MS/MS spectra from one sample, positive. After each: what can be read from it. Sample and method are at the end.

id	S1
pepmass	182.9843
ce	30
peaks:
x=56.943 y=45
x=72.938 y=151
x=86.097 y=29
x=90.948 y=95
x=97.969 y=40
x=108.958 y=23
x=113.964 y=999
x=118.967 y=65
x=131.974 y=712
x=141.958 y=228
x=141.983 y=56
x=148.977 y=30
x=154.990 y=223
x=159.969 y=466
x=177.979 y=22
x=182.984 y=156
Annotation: Reads as inorganic or metal-containing ion. Confidence 0.80. Retention 13.0 min.

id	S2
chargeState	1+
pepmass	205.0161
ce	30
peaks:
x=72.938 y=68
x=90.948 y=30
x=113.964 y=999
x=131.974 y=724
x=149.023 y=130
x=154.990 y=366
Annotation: Reads as inorganic or metal-containing ion. Confidence 0.80. Retention 13.0 min.

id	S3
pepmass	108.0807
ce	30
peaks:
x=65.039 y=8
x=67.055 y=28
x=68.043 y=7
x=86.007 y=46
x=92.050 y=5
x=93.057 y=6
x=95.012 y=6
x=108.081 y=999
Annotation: Composition C7H10N+; not identified further. Retention 13.0 min.

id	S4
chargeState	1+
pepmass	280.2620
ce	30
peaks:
x=55.055 y=132 "C4H7+"
x=57.071 y=190 "C4H9+"
x=67.055 y=271 "C5H7+"
x=69.070 y=349 "C5H9+"
x=71.086 y=117 "C5H11+"
x=81.070 y=533 "C6H9+"
x=83.086 y=368 "C6H11+"
x=93.070 y=122 "C7H9+"
x=95.086 y=659 "C7H11+"
x=97.101 y=304 "C7H13+"
x=100.076 y=131 "C5H10NO+"
x=107.086 y=128 "C8H11+"
x=109.101 y=385 "C8H13+"
x=114.091 y=144 "C6H12NO+"
x=119.085 y=121 "C9H11+"
x=121.101 y=187 "C9H13+"
x=123.117 y=245 "C9H15+"
x=128.107 y=119 "C7H14NO+"
x=133.101 y=198 "C10H13+"
x=135.116 y=181 "C10H15+"
x=147.116 y=159 "C11H15+"
x=149.132 y=161 "C11H17+"
x=161.132 y=126
x=163.147 y=134 "C12H19+"
x=165.163 y=132 "C12H21+"
x=245.225 y=578
x=263.236 y=864
x=280.262 y=999 "precursor"
Annotation: Composition C18H34NO+; not identified further. Class: Fatty Acyls. Confidence 1.00. Retention 13.1 min.

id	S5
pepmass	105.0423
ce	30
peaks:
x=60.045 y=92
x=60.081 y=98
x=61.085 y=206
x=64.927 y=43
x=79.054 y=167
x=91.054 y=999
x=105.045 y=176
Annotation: Small ions: 60.045 C2H6NO+. Retention 13.0 min.

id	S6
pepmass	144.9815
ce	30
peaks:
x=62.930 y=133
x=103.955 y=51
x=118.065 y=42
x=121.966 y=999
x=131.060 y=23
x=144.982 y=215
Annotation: Reads as inorganic or metal-containing ion. Confidence 0.80. Retention 13.1 min.

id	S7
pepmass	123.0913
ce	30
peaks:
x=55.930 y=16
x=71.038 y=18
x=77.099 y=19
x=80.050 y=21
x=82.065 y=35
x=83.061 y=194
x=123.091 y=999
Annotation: Tentative formulas, best first: C7H11N2+ (66% of fragment height). If right, neutral C7H10N2, [M+H]+. If C7H11N2+: main product ions: 83.061 C4H7N2+, 82.065 C5H8N+, 80.050 C5H6N+. The spectrum may be mixed. Retention 13.0 min.

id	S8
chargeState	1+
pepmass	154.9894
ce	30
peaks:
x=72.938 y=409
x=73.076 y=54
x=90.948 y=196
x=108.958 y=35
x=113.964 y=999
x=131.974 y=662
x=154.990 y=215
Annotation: Reads as inorganic or metal-containing ion. Confidence 0.80. Retention 13.0 min.

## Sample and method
Organism: Homo sapiens
Sample: strain: RKO; time: 72 h pyruvate deprivation; material: colorectal cancer cells; method: positive mode, HSS T3 reversed phase; treatment: nicotinamide 10 mM for 6 h, then pyruvate deprivation; genotype: wild-type
Data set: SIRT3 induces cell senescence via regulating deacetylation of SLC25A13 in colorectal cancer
